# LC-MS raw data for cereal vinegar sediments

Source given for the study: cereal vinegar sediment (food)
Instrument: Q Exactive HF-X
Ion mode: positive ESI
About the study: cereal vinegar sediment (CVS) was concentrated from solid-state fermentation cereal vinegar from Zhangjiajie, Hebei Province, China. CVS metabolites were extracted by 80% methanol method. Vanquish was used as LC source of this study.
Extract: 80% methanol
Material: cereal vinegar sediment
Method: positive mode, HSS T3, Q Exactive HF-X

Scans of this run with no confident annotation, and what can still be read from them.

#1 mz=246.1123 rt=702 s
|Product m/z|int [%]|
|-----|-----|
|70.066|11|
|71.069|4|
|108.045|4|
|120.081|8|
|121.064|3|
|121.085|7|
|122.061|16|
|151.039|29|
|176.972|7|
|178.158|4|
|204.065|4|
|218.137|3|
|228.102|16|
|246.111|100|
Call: Neutral losses: H2O to 228.102, C3H6 to 204.065. Ranked ion formulas (unconfirmed): C14H16NO3+ (47% of fragment height). The first would be C14H15NO3 as [M+H]+. Under C14H16NO3+: main product ions: 228.102 C14H14NO2+, 151.039 C8H7O3+, 122.061 C7H8NO+, 120.081 C8H10N+, 108.045 C6H6NO+, 70.066 C4H8N+. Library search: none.

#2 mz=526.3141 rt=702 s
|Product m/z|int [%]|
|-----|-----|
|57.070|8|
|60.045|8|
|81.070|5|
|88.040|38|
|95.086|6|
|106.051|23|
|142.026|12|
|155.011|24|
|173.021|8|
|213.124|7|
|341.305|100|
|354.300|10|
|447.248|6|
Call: Composition C24H49NO9P+; not identified further.

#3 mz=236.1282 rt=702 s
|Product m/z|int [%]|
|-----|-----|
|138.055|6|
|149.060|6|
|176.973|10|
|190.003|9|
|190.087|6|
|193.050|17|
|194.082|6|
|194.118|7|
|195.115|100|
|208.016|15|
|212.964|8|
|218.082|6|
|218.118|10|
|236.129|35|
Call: Tentative composition C13H18NO3+. This spectrum alone may not be enough to confirm it.

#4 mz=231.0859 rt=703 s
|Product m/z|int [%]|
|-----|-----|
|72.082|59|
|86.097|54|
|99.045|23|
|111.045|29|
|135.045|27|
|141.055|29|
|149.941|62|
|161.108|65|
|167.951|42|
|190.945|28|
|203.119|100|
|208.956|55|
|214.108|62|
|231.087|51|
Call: Neutral losses: C5H8O4 to 99.045. By mass alone: 141.055 C7H9O3+, 111.045 C6H7O2+, 99.045 C5H7O2+, 72.082 C4H10N+. Formula: undetermined. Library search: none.

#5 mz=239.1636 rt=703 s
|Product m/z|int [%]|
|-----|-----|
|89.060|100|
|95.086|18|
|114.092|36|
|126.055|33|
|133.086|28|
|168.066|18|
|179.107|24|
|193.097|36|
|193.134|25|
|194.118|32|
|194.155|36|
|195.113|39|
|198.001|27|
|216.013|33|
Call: Tentative composition C14H23O3+.

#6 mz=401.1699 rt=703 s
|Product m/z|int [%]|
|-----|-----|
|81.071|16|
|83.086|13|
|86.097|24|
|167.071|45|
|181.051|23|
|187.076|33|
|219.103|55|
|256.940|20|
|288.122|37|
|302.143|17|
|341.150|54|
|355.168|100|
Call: Tentative composition C21H25N2O6+. (p = 0.73).
Peaks:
  302.143 = C20H18N2O+•
  219.103 = C13H15O3+
  187.076 = C12H11O2+
  181.051 = C9H9O4+
  167.071 = C9H11O3+
  86.097 = C5H12N+
  83.086 = C6H11+
  81.071 = C6H9+

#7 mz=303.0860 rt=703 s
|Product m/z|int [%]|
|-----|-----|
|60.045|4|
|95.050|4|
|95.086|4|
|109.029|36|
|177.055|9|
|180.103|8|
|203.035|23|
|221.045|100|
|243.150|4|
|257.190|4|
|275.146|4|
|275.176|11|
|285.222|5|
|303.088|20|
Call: C16H15O6+; most likely C16H14O6 as [M+H]+. No structure assigned. (p = 0.76).
Peaks:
  303.088 = C16H15O6+ precursor
  221.045 = C11H9O5+ loss of C5H6O
  203.035 = C11H7O4+
  177.055 = C10H9O3+
  109.029 = C6H5O2+
  95.050 = C6H7O+

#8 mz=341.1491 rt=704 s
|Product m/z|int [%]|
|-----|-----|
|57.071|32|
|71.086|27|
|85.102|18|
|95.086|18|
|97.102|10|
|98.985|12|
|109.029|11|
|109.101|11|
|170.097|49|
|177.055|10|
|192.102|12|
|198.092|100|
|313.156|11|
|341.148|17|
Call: Neutral losses: CO to 313.156. By mass alone: 170.097 C12H12N+, 109.101 C8H13+, 109.029 C6H5O2+, 97.102 C7H13+, 95.086 C7H11+, 85.102 C6H13+, 71.086 C5H11+. Formula: undetermined. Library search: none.

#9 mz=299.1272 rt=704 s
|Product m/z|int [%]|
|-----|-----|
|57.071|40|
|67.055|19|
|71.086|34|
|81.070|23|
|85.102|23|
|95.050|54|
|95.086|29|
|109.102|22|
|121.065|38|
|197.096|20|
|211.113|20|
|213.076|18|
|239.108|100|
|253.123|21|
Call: Neutral losses: CH2O2 to 253.123, C2H4O2 to 239.108. By mass alone: 121.065 C8H9O+, 109.102 C8H13+, 95.086 C7H11+, 95.050 C6H7O+, 85.102 C6H13+, 81.070 C6H9+, 71.086 C5H11+, 67.055 C5H7+. Formula: undetermined. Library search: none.

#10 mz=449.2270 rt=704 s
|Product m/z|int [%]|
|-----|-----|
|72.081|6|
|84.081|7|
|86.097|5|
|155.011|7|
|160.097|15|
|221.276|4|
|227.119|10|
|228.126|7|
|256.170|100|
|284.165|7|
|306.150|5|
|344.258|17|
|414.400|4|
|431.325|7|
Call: By mass alone: 84.081 C5H10N+, 72.081 C4H10N+. Formula: undetermined. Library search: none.

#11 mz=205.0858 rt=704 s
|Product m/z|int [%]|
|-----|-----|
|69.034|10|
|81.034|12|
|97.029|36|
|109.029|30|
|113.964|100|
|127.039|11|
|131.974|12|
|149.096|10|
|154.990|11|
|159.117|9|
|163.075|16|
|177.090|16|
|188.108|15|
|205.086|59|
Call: Tentative composition C12H13O3+.

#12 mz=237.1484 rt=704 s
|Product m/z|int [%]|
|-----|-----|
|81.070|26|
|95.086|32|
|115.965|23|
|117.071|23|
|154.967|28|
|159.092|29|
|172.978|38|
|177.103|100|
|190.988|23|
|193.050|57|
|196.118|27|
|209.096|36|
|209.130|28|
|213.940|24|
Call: By mass alone: 117.071 C9H9+, 95.086 C7H11+, 81.070 C6H9+. Formula: undetermined. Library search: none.

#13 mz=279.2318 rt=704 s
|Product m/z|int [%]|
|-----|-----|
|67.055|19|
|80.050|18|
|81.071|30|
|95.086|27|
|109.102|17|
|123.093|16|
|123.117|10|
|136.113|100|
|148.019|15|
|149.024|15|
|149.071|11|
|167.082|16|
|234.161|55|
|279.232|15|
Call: Tentative composition C18H31O2+. This spectrum alone may not be enough to confirm it.

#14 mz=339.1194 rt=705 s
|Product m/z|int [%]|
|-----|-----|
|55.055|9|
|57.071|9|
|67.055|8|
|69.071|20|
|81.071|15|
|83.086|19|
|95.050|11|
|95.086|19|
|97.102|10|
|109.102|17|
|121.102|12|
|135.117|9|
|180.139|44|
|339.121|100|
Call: By mass alone: 135.117 C10H15+, 121.102 C9H13+, 109.102 C8H13+, 97.102 C7H13+, 95.086 C7H11+, 95.050 C6H7O+, 83.086 C6H11+, 81.071 C6H9+. Formula: undetermined. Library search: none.

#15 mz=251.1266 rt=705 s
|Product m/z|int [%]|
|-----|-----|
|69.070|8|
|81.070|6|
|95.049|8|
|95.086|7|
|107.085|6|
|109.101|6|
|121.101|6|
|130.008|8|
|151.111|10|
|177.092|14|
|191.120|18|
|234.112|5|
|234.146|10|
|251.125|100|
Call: By mass alone: 121.101 C9H13+, 109.101 C8H13+, 95.086 C7H11+, 81.070 C6H9+, 69.070 C5H9+. Formula: undetermined. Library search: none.

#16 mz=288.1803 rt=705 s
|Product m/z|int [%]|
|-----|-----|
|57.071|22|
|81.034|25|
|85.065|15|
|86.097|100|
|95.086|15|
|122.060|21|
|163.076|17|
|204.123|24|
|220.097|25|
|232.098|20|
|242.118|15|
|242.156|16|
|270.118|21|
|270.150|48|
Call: By mass alone: 95.086 C7H11+, 86.097 C5H12N+, 85.065 C5H9O+, 81.034 C5H5O+, 57.071 C4H9+. Formula: undetermined. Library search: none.

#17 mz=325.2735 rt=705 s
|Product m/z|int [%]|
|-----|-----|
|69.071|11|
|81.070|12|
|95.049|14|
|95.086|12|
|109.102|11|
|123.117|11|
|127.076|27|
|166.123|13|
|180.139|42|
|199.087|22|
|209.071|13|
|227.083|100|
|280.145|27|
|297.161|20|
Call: Tentative composition C20H37O3+. Another ion of the same compound would help confirm this. Much of the strong signal is not assigned to this ion.

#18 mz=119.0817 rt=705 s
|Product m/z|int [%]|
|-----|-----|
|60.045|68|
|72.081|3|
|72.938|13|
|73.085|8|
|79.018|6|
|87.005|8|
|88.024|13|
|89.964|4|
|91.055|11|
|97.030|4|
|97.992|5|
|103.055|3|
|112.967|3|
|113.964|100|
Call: Tentative composition C4H11N2O2+. Another ion of the same compound would help confirm this. Much of the strong signal is not assigned to this ion.

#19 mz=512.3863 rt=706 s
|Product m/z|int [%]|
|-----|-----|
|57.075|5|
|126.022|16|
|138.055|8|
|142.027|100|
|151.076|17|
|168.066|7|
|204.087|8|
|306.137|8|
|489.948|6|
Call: By mass alone: 138.055 C7H8NO2+. Ranked ion formulas (unconfirmed): C29H55NO4P+ (58% of fragment height). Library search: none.

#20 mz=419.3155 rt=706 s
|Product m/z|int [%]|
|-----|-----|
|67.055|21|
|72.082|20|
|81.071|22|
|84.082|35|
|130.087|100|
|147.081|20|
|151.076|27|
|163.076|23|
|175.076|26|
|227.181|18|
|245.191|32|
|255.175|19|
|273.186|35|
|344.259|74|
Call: By mass alone: 130.087 C6H12NO2+, 84.082 C5H10N+, 81.071 C6H9+, 72.082 C4H10N+, 67.055 C5H7+. Formula: undetermined. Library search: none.

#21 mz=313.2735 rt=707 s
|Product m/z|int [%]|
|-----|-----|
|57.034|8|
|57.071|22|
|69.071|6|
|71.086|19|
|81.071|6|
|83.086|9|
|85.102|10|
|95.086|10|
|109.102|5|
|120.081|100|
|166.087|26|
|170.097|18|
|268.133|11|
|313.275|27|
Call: By mass alone: 109.102 C8H13+, 95.086 C7H11+, 85.102 C6H13+, 83.086 C6H11+, 81.071 C6H9+, 71.086 C5H11+, 69.071 C5H9+. Formula: undetermined. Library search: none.

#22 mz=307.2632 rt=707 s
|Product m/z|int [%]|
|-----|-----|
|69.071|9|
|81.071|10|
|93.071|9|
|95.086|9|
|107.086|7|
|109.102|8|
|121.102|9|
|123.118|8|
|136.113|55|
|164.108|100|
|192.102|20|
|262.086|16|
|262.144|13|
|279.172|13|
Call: Tentative composition C20H35O2+. Much of the strong signal is not assigned to this ion.

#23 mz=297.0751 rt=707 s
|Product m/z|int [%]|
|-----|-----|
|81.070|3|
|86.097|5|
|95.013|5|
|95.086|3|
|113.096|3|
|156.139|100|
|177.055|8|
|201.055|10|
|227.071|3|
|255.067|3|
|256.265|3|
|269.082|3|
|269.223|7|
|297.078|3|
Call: By mass alone: 95.013 C5H3O2+. Formula: undetermined. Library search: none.

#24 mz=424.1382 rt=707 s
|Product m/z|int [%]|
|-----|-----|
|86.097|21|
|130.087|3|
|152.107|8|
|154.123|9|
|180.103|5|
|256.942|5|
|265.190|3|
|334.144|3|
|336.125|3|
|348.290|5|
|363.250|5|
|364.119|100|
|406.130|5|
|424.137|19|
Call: Neutral losses: C2H4O2 to 364.119. Ranked ion formulas (unconfirmed): C23H22NO7+ (77% of fragment height); C15H26N3O9S+ (80% of fragment height). The first would be C23H21NO7 as [M+H]+. Under C23H22NO7+: assigned ions: 406.130 C23H20NO6+, 364.119 C21H18NO5+, 180.103 C10H14NO2+, 152.107 C9H14NO+, 86.097 C5H12N+. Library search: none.

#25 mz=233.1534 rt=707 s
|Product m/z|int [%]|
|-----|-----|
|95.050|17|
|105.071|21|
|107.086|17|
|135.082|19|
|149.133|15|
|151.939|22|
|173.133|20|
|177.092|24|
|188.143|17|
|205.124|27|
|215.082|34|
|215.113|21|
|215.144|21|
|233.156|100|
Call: Neutral losses: H2O to 215.144, C2H4 to 205.124, C4H8 to 177.092, C2H4O2 to 173.133. By mass alone: 173.133 C13H17+, 149.133 C11H17+, 135.082 C9H11O+, 107.086 C8H11+, 105.071 C8H9+, 95.050 C6H7O+. Formula: undetermined. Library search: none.

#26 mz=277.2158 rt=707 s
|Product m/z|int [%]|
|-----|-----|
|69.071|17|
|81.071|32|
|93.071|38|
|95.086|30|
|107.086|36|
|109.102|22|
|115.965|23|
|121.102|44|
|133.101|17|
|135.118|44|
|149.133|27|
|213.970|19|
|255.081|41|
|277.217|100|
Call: By mass alone: 149.133 C11H17+, 135.118 C10H15+, 121.102 C9H13+, 109.102 C8H13+, 107.086 C8H11+, 95.086 C7H11+, 93.071 C7H9+, 81.071 C6H9+, 69.071 C5H9+. Formula: undetermined. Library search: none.

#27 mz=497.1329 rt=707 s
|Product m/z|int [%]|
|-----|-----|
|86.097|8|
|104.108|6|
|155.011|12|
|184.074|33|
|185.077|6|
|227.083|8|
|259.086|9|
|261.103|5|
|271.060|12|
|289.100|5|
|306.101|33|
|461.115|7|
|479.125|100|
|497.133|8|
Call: Neutral losses: H2O to 479.125. By mass alone: 104.108 C5H14NO+. Formula: undetermined. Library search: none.

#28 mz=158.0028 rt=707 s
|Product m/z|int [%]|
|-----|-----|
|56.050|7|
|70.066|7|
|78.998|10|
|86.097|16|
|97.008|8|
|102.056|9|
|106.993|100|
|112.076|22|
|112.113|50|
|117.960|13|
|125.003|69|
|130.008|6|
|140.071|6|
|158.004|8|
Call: Formula: undetermined. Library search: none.

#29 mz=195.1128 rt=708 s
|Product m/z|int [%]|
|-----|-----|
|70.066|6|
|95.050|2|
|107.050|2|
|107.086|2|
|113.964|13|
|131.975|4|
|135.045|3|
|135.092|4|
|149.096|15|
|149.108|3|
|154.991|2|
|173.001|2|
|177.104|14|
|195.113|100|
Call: C10H15N2O2+; most likely C10H14N2O2 as [M+H]+. No structure assigned.
